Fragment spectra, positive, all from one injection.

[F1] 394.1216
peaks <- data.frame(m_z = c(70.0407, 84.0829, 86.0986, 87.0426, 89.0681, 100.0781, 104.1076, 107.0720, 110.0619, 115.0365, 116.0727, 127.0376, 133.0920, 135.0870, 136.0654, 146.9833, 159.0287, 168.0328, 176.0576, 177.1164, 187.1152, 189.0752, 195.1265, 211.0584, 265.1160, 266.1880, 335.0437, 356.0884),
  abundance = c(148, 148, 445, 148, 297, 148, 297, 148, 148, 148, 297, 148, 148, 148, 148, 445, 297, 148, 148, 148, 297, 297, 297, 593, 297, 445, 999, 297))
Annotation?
Fragments with one fitting formula: 116.0727 C5H10NO2+, 104.1076 C5H14NO+, 86.0986 C5H12N+, 84.0829 C5H10N+. Often a marker: 104.1076 (choline), 86.0986 (leucine or isoleucine immonium); isomers are possible. The spectrum may be mixed. RT = 6.3 min

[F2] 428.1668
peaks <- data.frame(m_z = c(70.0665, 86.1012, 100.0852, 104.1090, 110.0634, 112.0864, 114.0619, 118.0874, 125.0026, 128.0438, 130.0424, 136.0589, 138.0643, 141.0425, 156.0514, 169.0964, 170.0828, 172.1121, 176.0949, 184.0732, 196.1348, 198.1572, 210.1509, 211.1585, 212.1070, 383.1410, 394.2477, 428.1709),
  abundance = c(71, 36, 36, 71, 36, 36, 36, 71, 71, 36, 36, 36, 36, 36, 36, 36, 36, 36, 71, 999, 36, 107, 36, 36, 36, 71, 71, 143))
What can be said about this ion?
Fragments with one fitting formula: 118.0874 C5H12NO2+, 104.1090 C5H14NO+, 70.0665 C4H8N+. Candidate ion formulas, none certain: C19H30N3O4S2+, score 0.14. RT = 6.4 min

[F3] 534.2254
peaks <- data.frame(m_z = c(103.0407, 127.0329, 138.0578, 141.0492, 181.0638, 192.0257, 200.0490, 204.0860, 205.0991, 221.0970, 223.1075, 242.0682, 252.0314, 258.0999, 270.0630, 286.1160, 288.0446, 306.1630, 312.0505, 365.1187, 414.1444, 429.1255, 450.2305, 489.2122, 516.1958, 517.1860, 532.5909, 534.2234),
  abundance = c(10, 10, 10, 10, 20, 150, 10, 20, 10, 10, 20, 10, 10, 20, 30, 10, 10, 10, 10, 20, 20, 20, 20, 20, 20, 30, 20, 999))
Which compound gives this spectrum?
Likely multiply charged ion. This ion alone may not settle the call. RT = 6.3 min

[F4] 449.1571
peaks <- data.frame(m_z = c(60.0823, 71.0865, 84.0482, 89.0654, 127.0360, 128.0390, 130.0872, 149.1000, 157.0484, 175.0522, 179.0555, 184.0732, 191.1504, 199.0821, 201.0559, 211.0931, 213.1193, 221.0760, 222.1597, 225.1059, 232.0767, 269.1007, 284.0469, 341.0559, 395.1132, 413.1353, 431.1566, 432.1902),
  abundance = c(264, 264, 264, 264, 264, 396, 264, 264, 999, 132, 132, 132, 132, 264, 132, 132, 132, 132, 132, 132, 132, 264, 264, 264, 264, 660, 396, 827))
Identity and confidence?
Mass differences fit C6H12O6 to 269.1007. Fragments with one fitting formula: 71.0865 C5H11+, 60.0823 C3H10N+. RT = 6.4 min

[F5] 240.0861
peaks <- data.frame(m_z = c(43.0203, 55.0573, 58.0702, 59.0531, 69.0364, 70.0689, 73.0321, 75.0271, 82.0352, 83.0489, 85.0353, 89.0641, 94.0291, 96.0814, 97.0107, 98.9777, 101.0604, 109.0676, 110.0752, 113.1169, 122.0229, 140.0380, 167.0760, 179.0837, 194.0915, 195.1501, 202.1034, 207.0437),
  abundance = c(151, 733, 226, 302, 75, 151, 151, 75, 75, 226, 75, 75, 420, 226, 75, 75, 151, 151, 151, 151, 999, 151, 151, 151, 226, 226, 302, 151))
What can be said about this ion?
Tentative composition C11H14NO5+. Some main peaks are unassigned, so the spectrum may be mixed. RT = 6.3 min

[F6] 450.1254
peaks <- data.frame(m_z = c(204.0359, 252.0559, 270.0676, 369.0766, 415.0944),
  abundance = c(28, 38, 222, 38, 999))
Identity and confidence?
Mass differences fit H2O + NH3 to 415.0944, C6H12O6 to 270.0676. RT = 6.3 min

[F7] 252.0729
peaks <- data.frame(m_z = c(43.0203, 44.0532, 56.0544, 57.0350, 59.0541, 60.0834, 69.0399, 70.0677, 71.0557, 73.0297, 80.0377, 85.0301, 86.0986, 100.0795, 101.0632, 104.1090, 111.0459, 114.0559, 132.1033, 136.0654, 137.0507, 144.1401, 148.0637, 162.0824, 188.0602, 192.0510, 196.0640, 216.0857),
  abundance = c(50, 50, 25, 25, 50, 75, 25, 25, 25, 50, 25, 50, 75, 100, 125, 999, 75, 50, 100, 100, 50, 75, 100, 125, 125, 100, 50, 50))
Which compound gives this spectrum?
Mass differences fit CH2O2 + H2O to 188.0602. RT = 6.3 min

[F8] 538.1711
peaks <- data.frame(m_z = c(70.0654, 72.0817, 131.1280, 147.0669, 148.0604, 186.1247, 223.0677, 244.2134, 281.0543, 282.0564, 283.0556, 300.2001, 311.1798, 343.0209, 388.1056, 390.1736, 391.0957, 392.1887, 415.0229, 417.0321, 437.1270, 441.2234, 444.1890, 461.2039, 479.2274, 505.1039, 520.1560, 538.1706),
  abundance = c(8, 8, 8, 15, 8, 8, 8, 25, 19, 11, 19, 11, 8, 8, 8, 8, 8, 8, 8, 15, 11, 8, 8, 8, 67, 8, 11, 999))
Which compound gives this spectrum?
Fragments with one fitting formula: 72.0817 C4H10N+, 70.0654 C4H8N+. RT = 6.3 min

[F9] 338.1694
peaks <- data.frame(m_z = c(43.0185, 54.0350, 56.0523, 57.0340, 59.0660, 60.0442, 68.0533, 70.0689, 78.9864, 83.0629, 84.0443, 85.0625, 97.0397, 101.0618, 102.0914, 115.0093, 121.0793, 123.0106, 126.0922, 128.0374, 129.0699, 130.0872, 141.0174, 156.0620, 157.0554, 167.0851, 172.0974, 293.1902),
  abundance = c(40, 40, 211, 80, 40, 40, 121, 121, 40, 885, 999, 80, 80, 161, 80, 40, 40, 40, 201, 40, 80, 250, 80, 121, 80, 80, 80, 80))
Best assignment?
Fragments with one fitting formula: 101.0618 C5H9O2+, 57.0340 C3H5O+. RT = 6.4 min

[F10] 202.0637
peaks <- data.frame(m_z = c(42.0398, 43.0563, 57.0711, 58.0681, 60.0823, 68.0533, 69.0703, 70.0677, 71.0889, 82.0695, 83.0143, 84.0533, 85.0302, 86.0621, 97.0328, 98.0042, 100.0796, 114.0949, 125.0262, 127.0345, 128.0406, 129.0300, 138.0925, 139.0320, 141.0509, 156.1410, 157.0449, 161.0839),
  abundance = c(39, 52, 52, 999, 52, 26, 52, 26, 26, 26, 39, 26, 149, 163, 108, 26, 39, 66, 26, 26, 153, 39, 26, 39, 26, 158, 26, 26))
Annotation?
Fragments with one fitting formula: 86.0621 C4H8NO+, 85.0302 C4H5O2+, 69.0703 C5H9+, 60.0823 C3H10N+, 57.0711 C4H9+. RT = 6.3 min

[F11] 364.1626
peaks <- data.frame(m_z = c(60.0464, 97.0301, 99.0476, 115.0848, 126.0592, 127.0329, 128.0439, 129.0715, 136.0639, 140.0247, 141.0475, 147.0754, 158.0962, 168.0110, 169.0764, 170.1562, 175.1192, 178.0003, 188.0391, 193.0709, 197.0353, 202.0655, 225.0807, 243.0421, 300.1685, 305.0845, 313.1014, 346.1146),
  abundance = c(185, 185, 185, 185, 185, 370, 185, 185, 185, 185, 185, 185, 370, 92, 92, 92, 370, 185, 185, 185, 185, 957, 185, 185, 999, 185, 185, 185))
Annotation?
Fragments with one fitting formula: 129.0715 C10H9+, 60.0464 C2H6NO+. RT = 6.3 min

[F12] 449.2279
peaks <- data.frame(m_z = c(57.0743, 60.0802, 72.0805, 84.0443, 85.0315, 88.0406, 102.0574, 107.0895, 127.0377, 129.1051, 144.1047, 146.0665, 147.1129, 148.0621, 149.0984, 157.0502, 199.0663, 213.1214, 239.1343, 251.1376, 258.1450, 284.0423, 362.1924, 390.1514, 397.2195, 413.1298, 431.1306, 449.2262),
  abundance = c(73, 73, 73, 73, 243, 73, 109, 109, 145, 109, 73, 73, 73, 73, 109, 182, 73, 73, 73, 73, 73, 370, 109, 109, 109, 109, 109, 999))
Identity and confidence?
Fragments with one fitting formula: 147.1129 C6H15N2O2+, 88.0406 C3H6NO2+, 72.0805 C4H10N+, 60.0802 C3H10N+. RT = 6.3 min

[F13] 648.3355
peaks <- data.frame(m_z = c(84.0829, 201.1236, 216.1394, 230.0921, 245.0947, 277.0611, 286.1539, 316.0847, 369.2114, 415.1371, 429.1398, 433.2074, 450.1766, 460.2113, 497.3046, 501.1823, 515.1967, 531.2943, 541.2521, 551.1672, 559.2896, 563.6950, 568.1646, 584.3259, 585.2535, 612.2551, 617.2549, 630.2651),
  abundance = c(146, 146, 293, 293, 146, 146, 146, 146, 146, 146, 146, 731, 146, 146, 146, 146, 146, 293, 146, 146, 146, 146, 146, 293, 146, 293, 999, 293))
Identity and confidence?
Mass differences fit CH2O2 + H2O to 584.3259. Fragments with one fitting formula: 84.0829 C5H10N+. RT = 6.4 min

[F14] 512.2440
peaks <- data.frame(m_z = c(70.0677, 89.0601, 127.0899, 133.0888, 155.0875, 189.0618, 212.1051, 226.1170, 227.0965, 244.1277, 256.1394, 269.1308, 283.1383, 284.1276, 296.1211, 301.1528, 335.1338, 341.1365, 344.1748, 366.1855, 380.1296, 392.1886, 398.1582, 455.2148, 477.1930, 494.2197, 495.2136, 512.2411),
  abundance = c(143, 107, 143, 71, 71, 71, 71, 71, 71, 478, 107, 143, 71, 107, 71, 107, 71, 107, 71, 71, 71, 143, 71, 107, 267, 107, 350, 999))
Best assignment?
Fragments with one fitting formula: 155.0875 C12H11+, 89.0601 C4H9O2+. Often a marker: 89.0601 (polyethylene glycol unit); isomers are possible. RT = 6.3 min

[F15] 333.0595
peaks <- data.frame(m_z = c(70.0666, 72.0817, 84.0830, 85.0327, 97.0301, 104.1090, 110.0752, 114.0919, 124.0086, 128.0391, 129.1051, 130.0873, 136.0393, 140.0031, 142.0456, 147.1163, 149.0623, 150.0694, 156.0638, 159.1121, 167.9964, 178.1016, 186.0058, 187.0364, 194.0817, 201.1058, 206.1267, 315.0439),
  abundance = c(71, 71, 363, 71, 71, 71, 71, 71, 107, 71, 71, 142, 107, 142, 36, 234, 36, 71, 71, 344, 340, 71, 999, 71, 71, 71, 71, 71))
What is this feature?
Fragments with one fitting formula: 104.1090 C5H14NO+, 84.0830 C5H10N+, 72.0817 C4H10N+, 70.0666 C4H8N+. Often a marker: 84.0830 (lysine or pipecolate immonium); isomers are possible. RT = 6.3 min

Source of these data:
Species: Haliotis discus hannai
Instrument: ABI Sciex 5600 TripleTOF
Method: positive ion mode, HILIC
Treatment: 31 °C acute heat for 3 hours
Acclimation: 30 °C for 62 days
Material: hepatopancreas
Sample: heat exposure: group H exposure to 31°C for 3hours; chromatography: HILIC; Acquity UPLC BEH Amide (100 x 2.1mm, 1.7µm)
Project: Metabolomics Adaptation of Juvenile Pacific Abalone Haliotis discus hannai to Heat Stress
